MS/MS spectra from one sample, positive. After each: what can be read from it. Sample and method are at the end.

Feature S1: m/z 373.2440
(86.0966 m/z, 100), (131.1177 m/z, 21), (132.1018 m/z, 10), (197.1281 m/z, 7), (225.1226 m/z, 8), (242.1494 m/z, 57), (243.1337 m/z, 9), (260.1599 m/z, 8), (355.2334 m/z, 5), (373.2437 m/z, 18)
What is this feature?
[M+H]+ of C17H32N4O5; a weak lead is Gln-Leu-Ile, CCC(C)C(NC(=O)C(CC(C)C)NC(=O)C(N)CCC(N)=O)C(=O)O or something close to it. Estimated probability 0.51. It comes off at 7.7 min.
Fragment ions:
m/z 373.2437 C17H33N4O5+ precursor
m/z 355.2334 C17H31N4O4+ (H2O lost)
m/z 260.1599 C11H22N3O4+
m/z 243.1337 C11H19N2O4+
m/z 242.1494 C11H20N3O3+
m/z 225.1226 C11H17N2O3+
m/z 197.1281 C10H17N2O2+
m/z 132.1018 C6H14NO2+
m/z 131.1177 C6H15N2O+
m/z 86.0966 C5H12N+

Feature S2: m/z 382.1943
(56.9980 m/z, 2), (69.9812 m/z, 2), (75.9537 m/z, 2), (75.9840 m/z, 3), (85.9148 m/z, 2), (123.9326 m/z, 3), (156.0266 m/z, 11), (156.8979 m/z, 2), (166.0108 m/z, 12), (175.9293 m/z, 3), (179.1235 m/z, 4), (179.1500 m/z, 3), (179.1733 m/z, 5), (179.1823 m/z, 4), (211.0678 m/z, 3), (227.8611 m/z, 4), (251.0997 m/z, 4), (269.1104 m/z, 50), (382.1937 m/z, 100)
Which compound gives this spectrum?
[M+Na]+ of C16H29N3O6; a weak lead is Leu-Asp-Ile, CCC(C)C(NC(=O)C(CC(=O)O)NC(=O)C(N)CC(C)C)C(=O)O or something close to it. Another ion of the same compound would help confirm this. Estimated probability 0.50. It comes off at 7.7 min.
Fragment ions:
m/z 382.1937 C16H29N3NaO6+ precursor
m/z 269.1104 C10H18N2NaO5+
m/z 251.0997 C10H16N2NaO4+
m/z 211.0678 C7H12N2NaO4+
m/z 166.0108 C5H5NNaO4+
m/z 156.0266 C4H7NNaO4+

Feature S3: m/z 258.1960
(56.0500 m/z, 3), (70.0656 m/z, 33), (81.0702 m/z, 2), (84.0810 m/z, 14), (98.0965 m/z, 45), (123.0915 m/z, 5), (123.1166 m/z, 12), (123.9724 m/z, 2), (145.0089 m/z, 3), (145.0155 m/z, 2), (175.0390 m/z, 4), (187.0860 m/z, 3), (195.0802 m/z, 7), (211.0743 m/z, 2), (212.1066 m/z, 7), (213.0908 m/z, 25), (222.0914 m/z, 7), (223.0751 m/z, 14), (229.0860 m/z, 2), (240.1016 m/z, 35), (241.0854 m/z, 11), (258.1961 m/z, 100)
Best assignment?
By mass alone: 123.1166 C9H15+, 123.0915 C7H11N2+, 98.0965 C6H12N+, 84.0810 C5H10N+. Commonly read as 84.0810 (lysine or pipecolate immonium), though other structures fit. No formula scored well. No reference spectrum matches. It comes off at 7.8 min.

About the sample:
Run type: pooled QC
Method: positive ionization, MS/MS, C18 HPLC-HRMS
Study: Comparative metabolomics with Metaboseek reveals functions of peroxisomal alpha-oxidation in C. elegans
